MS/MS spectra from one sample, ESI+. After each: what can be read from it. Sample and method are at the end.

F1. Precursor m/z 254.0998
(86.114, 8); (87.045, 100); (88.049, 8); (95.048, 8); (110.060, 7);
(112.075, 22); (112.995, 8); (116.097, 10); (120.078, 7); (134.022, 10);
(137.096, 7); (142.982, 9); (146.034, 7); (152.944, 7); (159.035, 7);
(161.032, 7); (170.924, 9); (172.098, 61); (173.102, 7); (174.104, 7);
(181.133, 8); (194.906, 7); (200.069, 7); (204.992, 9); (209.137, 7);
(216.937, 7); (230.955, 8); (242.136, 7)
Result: Best ion formula, uncertain: C10H17NNaO5+. Another ion of the same compound would help confirm this. RT = 180 s.
Assigned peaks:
- 87.045: C4H7O2+
- 110.060: C6H8NO+
- 112.075: C6H10NO+
- 120.078: C6H11NNa+
- 134.022: C5H5NNaO2+
- 137.096: C9H13O+

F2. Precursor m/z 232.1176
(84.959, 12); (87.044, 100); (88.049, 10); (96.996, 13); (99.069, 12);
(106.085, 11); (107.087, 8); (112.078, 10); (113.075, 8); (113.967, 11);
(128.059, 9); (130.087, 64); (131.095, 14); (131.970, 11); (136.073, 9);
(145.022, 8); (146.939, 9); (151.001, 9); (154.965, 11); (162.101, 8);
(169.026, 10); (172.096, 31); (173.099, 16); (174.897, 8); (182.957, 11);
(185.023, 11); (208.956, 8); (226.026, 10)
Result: Best ion formula, uncertain: C10H18NO5+. RT = 182 s.
Possible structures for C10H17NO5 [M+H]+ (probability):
- 2-[acetyl(2-acetyloxyethyl)amino]ethyl acetate, CC(=O)OCCN(CCOC(C)=O)C(C)=O, p=0.39
- other, p=0.61
Assigned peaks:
- 87.044: C4H7O2+
- 130.087: C6H12NO2+
- 172.096: C8H14NO3+ (loss of C2H4O2)

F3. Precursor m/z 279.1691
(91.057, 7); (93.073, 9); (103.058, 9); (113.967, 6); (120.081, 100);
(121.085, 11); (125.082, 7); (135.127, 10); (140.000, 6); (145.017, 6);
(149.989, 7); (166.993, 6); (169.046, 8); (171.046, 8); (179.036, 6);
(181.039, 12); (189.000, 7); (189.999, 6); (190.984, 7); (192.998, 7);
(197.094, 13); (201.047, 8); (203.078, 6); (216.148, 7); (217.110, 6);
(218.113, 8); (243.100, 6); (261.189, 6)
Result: [M+H]+ of C15H22N2O3; a weak lead is H-Phe-Leu-OH, CC(C)CC(NC(=O)C(N)Cc1ccccc1)C(=O)O or something close to it. Class: Carboxylic acids and derivatives. RT = 202 s.
Assigned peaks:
- 120.081: C8H10N+

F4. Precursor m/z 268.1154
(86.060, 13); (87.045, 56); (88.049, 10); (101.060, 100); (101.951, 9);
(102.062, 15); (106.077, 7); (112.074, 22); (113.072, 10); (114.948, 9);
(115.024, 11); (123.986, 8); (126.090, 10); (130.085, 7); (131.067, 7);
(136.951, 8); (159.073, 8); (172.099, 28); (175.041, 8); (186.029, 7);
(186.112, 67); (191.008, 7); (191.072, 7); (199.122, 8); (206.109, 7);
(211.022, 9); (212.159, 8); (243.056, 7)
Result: Best ion formula, uncertain: C11H19NNaO5+. Another ion of the same compound would help confirm this. RT = 214 s.
Assigned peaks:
- 86.060: C4H8NO+
- 87.045: C4H7O2+
- 101.060: C5H9O2+
- 126.090: C5H13NNaO+
- 130.085: C6H12NO2+
- 186.112: C9H16NO3+ (loss of C2H3NaO2)

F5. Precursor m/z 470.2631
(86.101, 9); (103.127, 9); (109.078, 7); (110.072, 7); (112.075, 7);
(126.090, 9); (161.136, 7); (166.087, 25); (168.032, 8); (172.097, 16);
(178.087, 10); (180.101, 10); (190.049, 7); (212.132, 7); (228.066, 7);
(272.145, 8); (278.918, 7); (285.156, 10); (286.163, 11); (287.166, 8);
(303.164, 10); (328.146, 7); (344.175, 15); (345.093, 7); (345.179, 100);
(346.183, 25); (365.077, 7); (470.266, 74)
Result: Small ions: 172.097 C8H14NO3+, 166.087 C9H12NO2+, 112.075 C6H10NO+. RT = 251 s

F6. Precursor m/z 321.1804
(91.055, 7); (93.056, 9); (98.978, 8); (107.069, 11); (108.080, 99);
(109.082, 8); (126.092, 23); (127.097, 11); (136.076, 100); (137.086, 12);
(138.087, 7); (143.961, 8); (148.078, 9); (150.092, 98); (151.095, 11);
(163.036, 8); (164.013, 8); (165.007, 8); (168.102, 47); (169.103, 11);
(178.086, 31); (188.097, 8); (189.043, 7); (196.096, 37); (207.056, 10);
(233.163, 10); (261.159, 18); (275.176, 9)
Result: C17H25N2O4+; most likely C17H24N2O4 as [M+H]+. No structure assigned. RT = 253 s.
Assigned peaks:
- 91.055: C7H7+
- 108.080: C7H10N+
- 136.076: C8H10NO+
- 150.092: C9H12NO+
- 168.102: C9H14NO2+
- 178.086: C10H12NO2+
- 261.159: C15H21N2O2+ (loss of C2H4O2)
- 275.176: C16H23N2O2+ (loss of CH2O2)

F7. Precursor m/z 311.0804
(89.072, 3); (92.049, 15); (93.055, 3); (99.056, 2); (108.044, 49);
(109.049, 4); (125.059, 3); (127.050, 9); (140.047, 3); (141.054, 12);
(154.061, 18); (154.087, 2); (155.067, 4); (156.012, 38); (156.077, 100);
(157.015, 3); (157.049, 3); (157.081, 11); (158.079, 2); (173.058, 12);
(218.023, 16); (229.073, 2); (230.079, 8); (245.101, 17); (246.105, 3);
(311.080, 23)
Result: [M+H]+ of C12H14N4O4S, probably Sulfadimethoxine, COc1cc(NS(=O)(=O)c2ccc(N)cc2)nc(OC)n1. Class: Benzene and substituted derivatives. RT = 254 s.
Possible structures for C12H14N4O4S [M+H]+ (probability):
- Sulfadimethoxine, COc1cc(NS(=O)(=O)c2ccc(N)cc2)nc(OC)n1, p=0.77
- sulphamoprine, COc1cc(OC)nc(NS(=O)(=O)c2ccc(N)cc2)n1, p=0.09
- Sulfadoxine, COc1ncnc(NS(=O)(=O)c2ccc(N)cc2)c1OC, p=0.05
- other, p=0.09
Assigned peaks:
- 92.049: C6H6N+ from *c1ccc(N)cc1
- 108.044: C6H6NO+
- 127.050: C5H7N2O2+
- 141.054: C7H9O3+
- 154.061: C6H8N3O2+ from *Nc1cc(OC)nc(OC)n1
- 156.012: C6H6NO2S+ from *S(=O)(=O)c1ccc(N)cc1
- 156.077: C6H10N3O2+ from *Nc1cc(OC)nc(OC)n1
- 173.058: C9H7N3O+•
- 218.023: C6H8N3O4S+ from *S(=O)(=O)Nc1cc(OC)nc(OC)n1
- 311.080: precursor

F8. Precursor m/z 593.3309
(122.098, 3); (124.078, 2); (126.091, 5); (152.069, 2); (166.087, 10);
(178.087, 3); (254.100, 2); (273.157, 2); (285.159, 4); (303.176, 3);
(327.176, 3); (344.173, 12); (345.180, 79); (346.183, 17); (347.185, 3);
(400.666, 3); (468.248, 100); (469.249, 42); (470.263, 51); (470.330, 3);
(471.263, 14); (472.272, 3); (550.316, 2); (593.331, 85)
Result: Tentatively Urobilinogen, CCC1=C(C)C(Cc2[nH]c(Cc3[nH]c(CC4NC(=O)C(C)=C4CC)c(C)c3CCC(=O)O)c(CCC(=O)O)c2C)NC1=O (C33H44N4O6, [M+H]+). Class: Tetrapyrroles and derivatives. RT = 258 s.
Possible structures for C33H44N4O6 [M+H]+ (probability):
- Urobilinogen, CCC1=C(C)C(Cc2[nH]c(Cc3[nH]c(CC4NC(=O)C(C)=C4CC)c(C)c3CCC(=O)O)c(CCC(=O)O)c2C)NC1=O, p=0.58
- CCC=C(C)C(Cc1[nH]c(C=C2N=C(CC3NC(=O)C(C)=C3CC)C(C)=C2CCC(=O)O)c(CCC(=O)O)c1C)NC=O, p=0.04
- CCC1=C(C)C(Cc2[nH]c(Cc3[nH]c(CC4NC(=O)C(CC)=C4C)c(C)c3CCC(=O)O)c(CCC(=O)O)c2C)NC1=O, p=0.04
- other, p=0.34
Assigned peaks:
- 126.091: C7H12NO+
- 344.173: C19H24N2O4+•
- 345.180: C19H25N2O4+
- 468.248: C26H34N3O5+
- 470.263: C26H36N3O5+
- 471.263: C30H35N2O3+
- 593.331: precursor

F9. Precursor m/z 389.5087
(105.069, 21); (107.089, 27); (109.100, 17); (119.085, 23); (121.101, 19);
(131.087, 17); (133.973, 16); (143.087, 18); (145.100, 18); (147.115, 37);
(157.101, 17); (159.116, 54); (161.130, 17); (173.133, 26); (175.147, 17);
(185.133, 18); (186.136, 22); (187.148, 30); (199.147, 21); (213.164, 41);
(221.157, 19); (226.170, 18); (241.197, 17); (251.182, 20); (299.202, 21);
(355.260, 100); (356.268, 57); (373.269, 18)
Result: Small ions: 173.133 C13H17+, 159.116 C12H15+, 157.101 C12H13+, 121.101 C9H13+, 105.069 C8H9+. RT = 260 s

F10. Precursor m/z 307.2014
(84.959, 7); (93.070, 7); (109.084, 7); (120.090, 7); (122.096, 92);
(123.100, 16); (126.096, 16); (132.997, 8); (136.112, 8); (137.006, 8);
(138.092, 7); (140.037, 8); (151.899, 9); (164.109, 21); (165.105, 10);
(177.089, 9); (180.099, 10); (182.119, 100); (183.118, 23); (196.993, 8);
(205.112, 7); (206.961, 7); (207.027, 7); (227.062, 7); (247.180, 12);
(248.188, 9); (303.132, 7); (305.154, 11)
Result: Best ion formula, uncertain: C17H27N2O3+. A better scan would help confirm this. RT = 277 s

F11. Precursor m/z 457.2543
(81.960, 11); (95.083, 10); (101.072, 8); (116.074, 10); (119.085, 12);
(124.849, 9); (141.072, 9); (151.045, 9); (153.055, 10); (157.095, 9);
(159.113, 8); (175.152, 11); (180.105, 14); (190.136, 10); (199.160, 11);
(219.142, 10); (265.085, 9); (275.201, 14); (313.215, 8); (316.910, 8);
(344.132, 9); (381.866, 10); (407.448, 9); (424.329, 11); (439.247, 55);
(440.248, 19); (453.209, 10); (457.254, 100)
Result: Best ion formula, uncertain: C25H38NaO6+. RT = 282 s

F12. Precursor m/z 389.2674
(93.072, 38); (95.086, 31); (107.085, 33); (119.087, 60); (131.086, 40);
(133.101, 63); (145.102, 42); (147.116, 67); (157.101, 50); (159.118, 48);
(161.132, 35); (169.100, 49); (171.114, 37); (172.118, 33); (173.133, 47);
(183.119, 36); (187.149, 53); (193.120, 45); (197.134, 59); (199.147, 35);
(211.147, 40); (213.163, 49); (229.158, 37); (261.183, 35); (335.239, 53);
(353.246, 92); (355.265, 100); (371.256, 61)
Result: Ion formula C24H37O4+; adduct and structure open. A better scan would help confirm this. RT = 286 s

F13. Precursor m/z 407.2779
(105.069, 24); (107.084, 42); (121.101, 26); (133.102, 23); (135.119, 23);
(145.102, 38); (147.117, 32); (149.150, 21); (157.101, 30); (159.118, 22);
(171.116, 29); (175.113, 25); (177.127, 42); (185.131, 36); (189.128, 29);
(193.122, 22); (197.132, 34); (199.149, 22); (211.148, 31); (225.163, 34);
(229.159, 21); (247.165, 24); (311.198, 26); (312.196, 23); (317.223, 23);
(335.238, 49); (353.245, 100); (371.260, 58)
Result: Ion formula C24H39O5+; adduct and structure open. RT = 288 s

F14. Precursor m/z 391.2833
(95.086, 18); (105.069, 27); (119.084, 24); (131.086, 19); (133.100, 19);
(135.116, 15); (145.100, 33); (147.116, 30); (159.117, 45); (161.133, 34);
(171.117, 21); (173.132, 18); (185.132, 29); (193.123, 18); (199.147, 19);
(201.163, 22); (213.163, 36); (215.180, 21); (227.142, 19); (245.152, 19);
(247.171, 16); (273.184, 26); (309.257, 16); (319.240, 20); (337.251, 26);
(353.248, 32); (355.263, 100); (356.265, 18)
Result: C24H39O4+; most likely C24H38O4 as [M+H]+. No structure assigned. Class: Steroids and steroid derivatives. RT = 291 s.
Possible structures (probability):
- CC(CCC(=O)O)C1CCC2C3CC(=O)C4CC(O)CCC4(C)C3CCC12C as [M+H]+, p=0.16
- 3beta,7beta-Dihydroxychol-5-en-24-oic Acid, CC(CCC(=O)O)C1CCC2C3C(O)C=C4CC(O)CCC4(C)C3CCC12C as [M+H]+, p=0.06
- Muricholic acid, CC(CCC(=O)O)C1CCC2C3C(O)C(O)C4CC(O)CCC4(C)C3CCC12C as [M+H-H2O]+, p=0.04
- 12alpha-hydroxy-3-oxo-5beta-cholan-24-oate, CC(CCC(=O)O)C1CCC2C3CCC4CC(=O)CCC4(C)C3CC(O)C12C as [M+H]+, p=0.04
- other, p=0.70
Assigned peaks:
- 95.086: C7H11+
- 105.069: C8H9+
- 131.086: C10H11+
- 133.100: C10H13+
- 135.116: C10H15+
- 147.116: C11H15+
- 159.117: C12H15+
- 161.133: C12H17+
- 171.117: C13H15+
- 173.132: C13H17+
- 185.132: C14H17+
- 193.123: C12H17O2+
- 213.163: C16H21+
- 273.184: C18H25O2+
- 309.257: C23H33+ (loss of CH6O4)
- 355.263: C24H35O2+ (loss of 2 H2O)

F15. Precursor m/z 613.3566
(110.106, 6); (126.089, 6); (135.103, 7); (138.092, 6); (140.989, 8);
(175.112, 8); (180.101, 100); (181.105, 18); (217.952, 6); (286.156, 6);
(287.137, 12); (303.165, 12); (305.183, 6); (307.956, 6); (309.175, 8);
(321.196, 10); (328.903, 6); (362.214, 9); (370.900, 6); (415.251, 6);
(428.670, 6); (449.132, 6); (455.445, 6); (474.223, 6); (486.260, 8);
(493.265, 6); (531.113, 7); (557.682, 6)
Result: Best ion formula, uncertain: C33H49N4O7+. A better scan would help confirm this. RT = 294 s.
Assigned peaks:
- 138.092: C8H12NO+
- 175.112: C12H15O+
- 180.101: C10H14NO2+
- 287.137: C13H21NO6+•
- 321.196: C21H25N2O+
- 474.223: C24H32N3O7+
- 486.260: C26H36N3O6+
- 493.265: C24H37N4O7+

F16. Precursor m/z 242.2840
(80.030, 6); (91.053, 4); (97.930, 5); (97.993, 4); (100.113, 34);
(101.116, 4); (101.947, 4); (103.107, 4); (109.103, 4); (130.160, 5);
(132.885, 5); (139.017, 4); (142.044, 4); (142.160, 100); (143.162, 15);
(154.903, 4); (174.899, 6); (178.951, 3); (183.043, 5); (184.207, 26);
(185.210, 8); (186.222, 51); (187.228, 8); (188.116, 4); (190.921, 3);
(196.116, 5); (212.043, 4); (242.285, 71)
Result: Ion formula C16H36N+; adduct and structure open. Class: Organonitrogen compounds. A better scan would help confirm this. RT = 301 s.
Assigned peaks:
- 100.113: C6H14N+
- 130.160: C8H20N+
- 142.160: C9H20N+
- 186.222: C12H28N+ (loss of C4H8)
- 242.285: precursor

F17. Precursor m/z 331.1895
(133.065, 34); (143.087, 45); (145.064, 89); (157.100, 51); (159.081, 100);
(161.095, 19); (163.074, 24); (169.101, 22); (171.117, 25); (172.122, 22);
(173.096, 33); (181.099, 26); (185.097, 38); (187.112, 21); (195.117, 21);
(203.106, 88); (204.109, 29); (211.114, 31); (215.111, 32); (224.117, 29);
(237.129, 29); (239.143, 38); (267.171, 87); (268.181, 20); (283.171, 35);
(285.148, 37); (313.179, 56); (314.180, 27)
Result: [M+H]+ of C20H26O4; probably 15-Hydroxy-7-oxodehydroabietic acid, CC(C)(O)c1ccc2c(c1)C(=O)CC1C(C)(C(=O)O)CCCC21C or a near isomer. RT = 307 s

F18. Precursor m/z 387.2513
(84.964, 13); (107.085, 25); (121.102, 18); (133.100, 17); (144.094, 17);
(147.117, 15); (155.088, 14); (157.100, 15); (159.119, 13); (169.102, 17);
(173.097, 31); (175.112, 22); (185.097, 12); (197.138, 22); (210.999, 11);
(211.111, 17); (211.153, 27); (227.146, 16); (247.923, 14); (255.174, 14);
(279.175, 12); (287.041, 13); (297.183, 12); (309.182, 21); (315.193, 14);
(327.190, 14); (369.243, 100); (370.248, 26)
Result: Best ion formula, uncertain: C24H35O4+. RT = 317 s

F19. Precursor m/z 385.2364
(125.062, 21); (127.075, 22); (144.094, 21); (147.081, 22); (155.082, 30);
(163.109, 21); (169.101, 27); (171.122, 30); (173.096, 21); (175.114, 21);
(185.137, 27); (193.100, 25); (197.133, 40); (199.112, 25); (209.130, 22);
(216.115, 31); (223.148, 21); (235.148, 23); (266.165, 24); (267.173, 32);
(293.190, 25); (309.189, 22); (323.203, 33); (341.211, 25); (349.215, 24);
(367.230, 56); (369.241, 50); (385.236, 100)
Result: Best ion formula, uncertain: C24H33O4+. RT = 320 s

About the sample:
Sample origin: Rattus norvegicus
Acquired on: maXis
Preparation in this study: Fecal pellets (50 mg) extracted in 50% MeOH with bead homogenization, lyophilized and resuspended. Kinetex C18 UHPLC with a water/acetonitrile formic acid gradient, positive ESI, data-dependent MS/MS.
Material: feces
Method: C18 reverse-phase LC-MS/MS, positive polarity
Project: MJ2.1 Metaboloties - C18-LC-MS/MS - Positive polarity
Keywords: MJ2.1 metabolites
